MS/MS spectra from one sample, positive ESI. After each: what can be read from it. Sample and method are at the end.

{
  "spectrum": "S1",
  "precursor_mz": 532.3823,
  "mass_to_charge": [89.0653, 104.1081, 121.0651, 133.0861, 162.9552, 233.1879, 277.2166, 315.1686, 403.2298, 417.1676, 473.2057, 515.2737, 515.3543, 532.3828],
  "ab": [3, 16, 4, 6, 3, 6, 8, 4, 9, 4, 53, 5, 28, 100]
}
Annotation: Ion formula probably C28H54NO8+. A better scan would help confirm this. Eluted at 1.2 min.

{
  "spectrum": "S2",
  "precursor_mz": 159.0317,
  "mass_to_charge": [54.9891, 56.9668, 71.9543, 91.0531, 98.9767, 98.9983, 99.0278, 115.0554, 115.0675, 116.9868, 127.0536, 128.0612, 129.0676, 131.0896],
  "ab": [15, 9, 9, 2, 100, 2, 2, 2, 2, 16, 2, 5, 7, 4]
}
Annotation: Reads as inorganic or metal-containing ion. (p = 0.80). Eluted at 1.1 min.

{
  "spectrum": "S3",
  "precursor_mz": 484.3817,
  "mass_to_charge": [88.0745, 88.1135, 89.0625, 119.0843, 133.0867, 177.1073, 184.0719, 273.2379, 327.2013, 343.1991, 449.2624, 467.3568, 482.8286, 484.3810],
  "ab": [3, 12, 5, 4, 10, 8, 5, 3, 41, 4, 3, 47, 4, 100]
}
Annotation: Mass differences fit NH3 to 467.3568. By mass alone: 133.0867 C6H13O3+. Commonly read as 133.0867 (polyethylene glycol unit), though other structures fit. No confident formula. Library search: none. Eluted at 1.1 min.

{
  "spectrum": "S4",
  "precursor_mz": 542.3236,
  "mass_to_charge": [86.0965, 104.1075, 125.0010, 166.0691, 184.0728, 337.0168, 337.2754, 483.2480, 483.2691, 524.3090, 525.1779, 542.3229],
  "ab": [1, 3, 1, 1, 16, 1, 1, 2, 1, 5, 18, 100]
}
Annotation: Composition C28H49NO7P+; not identified further. Eluted at 1.1 min.

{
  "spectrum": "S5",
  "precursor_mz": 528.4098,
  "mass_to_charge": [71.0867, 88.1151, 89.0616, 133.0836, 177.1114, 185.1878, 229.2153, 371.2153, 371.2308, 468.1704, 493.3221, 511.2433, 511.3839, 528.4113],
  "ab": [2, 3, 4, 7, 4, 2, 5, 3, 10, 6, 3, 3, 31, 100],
  "ion": ["", "", "", "", "C8H17O4+", "", "C14H29O2+", "", "", "", "", "", "C26H55O9+ (NH3 lost)", "precursor"]
}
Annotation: C26H58NO9+; most likely C26H54O9 as [M+NH4]+. No structure assigned. A better scan would help confirm this. (p = 0.71). Eluted at 1.2 min.
Ranked candidates for C26H54O9 [M+NH4]+: CCCCCCCCCCOCCOCCOCCOCCOCCOCCOCCOCCO, p=28% | none of these, p=72%

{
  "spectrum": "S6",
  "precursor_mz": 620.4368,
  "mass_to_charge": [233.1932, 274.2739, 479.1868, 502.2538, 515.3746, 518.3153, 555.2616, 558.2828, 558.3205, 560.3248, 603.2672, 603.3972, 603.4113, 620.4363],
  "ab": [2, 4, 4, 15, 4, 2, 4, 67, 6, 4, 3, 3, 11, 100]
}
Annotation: Ion formula probably C32H62NO10+. A better scan would help confirm this. Eluted at 1.2 min.

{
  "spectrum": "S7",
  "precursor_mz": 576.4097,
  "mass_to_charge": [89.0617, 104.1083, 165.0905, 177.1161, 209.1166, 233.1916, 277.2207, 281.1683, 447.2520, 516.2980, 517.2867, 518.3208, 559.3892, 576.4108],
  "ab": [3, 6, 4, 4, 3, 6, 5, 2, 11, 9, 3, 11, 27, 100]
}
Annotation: Composition C30H58NO9+; not identified further. A better scan would help confirm this. Eluted at 1.2 min.

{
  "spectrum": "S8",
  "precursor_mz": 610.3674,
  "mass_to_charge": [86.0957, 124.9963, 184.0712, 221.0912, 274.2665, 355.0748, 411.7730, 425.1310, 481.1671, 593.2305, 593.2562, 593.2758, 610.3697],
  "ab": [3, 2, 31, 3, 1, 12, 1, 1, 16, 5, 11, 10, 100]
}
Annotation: Ion formula probably C29H57NO10P+. A better scan would help confirm this. Eluted at 1.2 min.

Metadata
Organism or sample type: Rattus norvegicus
This injection: time: 52 weeks of diet; material: plasma; method: reversed phase LC-QTOF; genotype: high capacity runner; feeding state: Fast; treatment: caloric restriction 40%
Project: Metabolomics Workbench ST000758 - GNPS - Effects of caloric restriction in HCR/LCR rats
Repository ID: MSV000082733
